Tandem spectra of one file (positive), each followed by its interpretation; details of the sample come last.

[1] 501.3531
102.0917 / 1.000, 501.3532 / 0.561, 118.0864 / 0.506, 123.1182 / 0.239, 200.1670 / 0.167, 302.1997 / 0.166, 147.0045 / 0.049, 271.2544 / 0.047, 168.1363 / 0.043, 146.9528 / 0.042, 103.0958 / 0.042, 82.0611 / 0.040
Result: Low-mass fragments fit 118.0864 C5H12NO2+, 102.0917 C5H12NO+. Tentative formulas, best first: C26H49N2O7+ (45% of fragment height). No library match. RT 121 s.

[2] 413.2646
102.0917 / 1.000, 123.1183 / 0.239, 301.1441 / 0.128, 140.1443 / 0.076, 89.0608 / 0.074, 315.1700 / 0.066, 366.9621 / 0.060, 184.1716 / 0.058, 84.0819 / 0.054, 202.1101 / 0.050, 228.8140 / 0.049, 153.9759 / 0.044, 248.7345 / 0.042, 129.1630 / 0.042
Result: Low-mass fragments fit 140.1443 C9H18N+, 102.0917 C5H12NO+. Tentative formulas, best first: C21H37N2O6+ (34% of fragment height). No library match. RT 152 s.

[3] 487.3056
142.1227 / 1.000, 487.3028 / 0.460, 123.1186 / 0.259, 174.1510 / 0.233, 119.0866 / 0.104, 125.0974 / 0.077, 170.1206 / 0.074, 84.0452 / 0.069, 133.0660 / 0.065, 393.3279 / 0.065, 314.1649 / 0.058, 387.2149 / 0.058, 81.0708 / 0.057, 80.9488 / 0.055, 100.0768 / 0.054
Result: Low-mass fragments fit 142.1227 C8H16NO+, 84.0452 C4H6NO+. Formula: undetermined. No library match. RT 300 s.

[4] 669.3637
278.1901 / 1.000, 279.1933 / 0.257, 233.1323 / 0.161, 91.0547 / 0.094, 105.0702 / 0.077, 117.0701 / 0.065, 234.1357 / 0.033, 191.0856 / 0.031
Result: Peaks explained: 233.1323 C18H17+, 117.0701 C9H9+, 105.0702 C8H9+, 91.0547 C7H7+. Ion formula C42H50N2NaO4+; adduct and structure open. RT 228 s.

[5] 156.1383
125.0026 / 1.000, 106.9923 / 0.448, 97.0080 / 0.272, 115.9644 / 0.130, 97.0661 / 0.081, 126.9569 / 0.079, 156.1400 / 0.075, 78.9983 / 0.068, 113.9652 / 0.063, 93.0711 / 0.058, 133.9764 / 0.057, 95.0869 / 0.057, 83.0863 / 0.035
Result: Ion formula C9H18NO+; adduct and structure open. A better scan would help confirm this. Much of the strong signal is not assigned to this ion. RT 182 s.

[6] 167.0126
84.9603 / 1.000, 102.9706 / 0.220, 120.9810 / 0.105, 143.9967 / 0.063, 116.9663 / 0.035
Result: Reads as inorganic or metal-containing ion. Estimated probability 0.80. RT 154 s.

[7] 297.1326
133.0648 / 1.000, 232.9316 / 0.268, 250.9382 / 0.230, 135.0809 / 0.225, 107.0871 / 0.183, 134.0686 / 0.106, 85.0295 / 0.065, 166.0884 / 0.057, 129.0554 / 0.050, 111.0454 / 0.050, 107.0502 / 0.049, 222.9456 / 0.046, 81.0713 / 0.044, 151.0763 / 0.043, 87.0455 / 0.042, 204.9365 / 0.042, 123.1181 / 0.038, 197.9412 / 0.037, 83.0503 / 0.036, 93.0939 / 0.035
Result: Neutral losses: C6H10O5 to 135.0809. C15H21O6+; most likely C15H20O6 as [M+H]+. No structure assigned. Estimated probability 0.83. RT 156 s.

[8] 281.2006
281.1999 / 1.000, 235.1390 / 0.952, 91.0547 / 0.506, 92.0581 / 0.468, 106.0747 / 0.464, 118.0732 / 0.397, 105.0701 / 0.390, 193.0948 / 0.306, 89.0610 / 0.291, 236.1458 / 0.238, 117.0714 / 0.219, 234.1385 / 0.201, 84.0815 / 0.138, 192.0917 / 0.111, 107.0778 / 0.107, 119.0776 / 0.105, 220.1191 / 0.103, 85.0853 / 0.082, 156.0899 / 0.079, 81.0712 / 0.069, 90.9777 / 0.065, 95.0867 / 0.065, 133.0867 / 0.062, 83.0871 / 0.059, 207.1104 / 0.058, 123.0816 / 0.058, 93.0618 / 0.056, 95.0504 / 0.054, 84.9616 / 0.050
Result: Low-mass fragments fit 105.0701 C8H9+, 91.0547 C7H7+, 84.0815 C5H10N+. Possible markers: 91.0547 (benzyl or tropylium). Formula: undetermined. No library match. RT 231 s.

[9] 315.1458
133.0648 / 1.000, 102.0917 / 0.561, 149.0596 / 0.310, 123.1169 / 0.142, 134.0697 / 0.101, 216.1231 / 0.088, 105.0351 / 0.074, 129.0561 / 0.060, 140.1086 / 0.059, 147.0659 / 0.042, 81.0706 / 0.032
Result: Low-mass fragments fit 133.0648 C9H9O+, 123.1169 C9H15+, 102.0917 C5H12NO+. Formula: undetermined. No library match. RT 156 s.

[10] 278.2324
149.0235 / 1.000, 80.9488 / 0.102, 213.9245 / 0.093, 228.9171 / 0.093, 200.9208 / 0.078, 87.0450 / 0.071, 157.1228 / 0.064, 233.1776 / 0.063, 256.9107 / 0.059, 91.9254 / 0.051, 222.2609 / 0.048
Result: Ion formula C14H32NO4+; adduct and structure open. This ion alone may not settle the call. RT 194 s.

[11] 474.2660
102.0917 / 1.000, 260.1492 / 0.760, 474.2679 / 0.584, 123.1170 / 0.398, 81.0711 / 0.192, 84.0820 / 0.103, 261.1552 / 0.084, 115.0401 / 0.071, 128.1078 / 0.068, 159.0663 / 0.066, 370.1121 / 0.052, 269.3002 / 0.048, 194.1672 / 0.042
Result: Low-mass fragments fit 128.1078 C7H14NO+, 123.1170 C9H15+, 102.0917 C5H12NO+. Formula: undetermined. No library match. RT 175 s.

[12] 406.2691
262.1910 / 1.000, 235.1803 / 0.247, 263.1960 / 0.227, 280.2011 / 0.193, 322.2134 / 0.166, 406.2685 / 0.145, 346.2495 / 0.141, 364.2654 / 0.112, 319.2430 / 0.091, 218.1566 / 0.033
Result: Neutral losses: C2H4O2 to 346.2495. Ion formula C22H36N3O4+; adduct and structure open. RT 295 s.

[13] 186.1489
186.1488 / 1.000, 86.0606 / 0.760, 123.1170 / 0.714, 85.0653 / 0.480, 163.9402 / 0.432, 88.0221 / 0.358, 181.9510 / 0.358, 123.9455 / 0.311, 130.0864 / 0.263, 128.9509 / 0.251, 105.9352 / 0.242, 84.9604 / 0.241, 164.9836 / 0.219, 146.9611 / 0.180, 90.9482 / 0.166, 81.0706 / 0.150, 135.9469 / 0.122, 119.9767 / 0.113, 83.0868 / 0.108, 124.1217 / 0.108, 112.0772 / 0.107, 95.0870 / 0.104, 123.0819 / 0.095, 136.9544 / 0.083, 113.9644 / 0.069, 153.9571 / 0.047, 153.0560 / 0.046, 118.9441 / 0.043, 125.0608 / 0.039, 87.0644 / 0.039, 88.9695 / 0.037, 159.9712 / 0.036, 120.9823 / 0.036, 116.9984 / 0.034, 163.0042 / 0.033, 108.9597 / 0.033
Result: Neutral losses: C4H8 to 130.0864, C3H9NO2 to 95.0870. Ion formula C10H20NO2+; adduct and structure open. RT 110 s.

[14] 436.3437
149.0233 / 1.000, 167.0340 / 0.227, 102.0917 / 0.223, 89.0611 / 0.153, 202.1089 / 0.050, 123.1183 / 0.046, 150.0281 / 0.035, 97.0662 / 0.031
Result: Ion formula probably C26H46NO4+. Likely class: Benzene and substituted derivatives. Estimated probability 0.84. RT 211 s.

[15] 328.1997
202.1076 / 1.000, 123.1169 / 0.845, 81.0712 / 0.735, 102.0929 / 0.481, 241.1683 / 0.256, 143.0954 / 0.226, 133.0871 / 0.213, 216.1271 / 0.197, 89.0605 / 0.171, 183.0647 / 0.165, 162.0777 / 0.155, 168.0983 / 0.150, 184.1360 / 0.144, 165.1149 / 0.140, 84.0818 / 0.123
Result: Low-mass fragments fit 123.1169 C9H15+, 89.0605 C4H9O2+. Possible markers: 89.0605 (polyethylene glycol unit). Formula: undetermined. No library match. RT 175 s.

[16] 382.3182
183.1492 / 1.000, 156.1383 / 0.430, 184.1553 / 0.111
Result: Ion formula probably C20H40N5O2+. This ion alone may not settle the call. Estimated probability 0.85. RT 177 s.

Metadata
Listed for the study as a whole: Homo sapiens, environmental samples
Acquired on: Orbitrap (Q-Exactive)
Study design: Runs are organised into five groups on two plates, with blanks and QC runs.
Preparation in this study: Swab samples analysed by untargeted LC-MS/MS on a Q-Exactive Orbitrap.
Material: swab
